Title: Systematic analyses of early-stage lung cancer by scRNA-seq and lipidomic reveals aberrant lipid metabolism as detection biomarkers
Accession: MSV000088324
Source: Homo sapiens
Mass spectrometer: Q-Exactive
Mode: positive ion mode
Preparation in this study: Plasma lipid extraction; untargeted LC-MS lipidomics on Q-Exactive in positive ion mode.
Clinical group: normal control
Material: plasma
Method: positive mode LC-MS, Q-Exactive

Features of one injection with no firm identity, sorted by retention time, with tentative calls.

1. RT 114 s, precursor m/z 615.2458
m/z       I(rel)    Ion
59.061    86        C2H7N2+
225.103   10        C14H13N2O+
227.119   16        C14H15N2O+
241.097   7         C14H13N2O2+
255.113   40        C15H15N2O2+
271.145   7         C16H19N2O2+
285.123   12
297.124   27        C17H17N2O3+
299.140   100
300.144   16
301.119   11        C16H17N2O4+
315.134   16
583.260   19
615.247   66        precursor
Call: Ion formula probably C33H35N4O8+. Likely class: Tetrapyrroles and derivatives. Confidence 0.80.
Chance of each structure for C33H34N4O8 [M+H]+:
  COc1cc(-c2ccc(N3CCCN(c4ccc(-c5cc(OC)c(C(=O)O)c(OC)c5)cn4)CC3)nc2)cc(OC)c1C(=O)O (0.06)
  C=CC1=CC(=CC2=NC(=Cc3[nH]c(C=C4NC(=O)C(C(=O)O)C4=CC)c(C)c3CCC(=O)O)C(CCC(=O)CO)=C2C)NC1=O (in silico) (0.05)
  none of these (0.89)

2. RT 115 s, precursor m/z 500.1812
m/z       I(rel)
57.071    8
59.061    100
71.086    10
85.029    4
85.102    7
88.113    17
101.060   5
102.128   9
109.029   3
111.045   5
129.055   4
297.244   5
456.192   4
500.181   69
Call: By mass alone: 102.128 C6H16N+, 88.113 C5H14N+, 85.102 C6H13+, 71.086 C5H11+, 59.061 C2H7N2+, 57.071 C4H9+. No formula scored well. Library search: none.

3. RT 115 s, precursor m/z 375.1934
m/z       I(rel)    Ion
59.061    77        C2H7N2+
85.029    41        C4H5O2+
88.113    100       C5H14N+
97.066    6         C6H9O+
102.128   12        C6H16N+
113.060   7         C6H9O2+
227.118   8         C14H15N2O+
241.098   7         C14H13N2O2+
243.113   11        C14H15N2O2+
255.113   37        C15H15N2O2+
283.109   11
285.124   10        C16H17N2O3+ (C4H10O2 lost)
297.124   19        C17H17N2O3+ (C3H10O2 lost)
315.134   20        C17H19N2O4+ (C3H8O lost)
Call: Ion C20H27N2O5+, likely [M+H]+ of C20H26N2O5; structure open. Confidence 0.71.
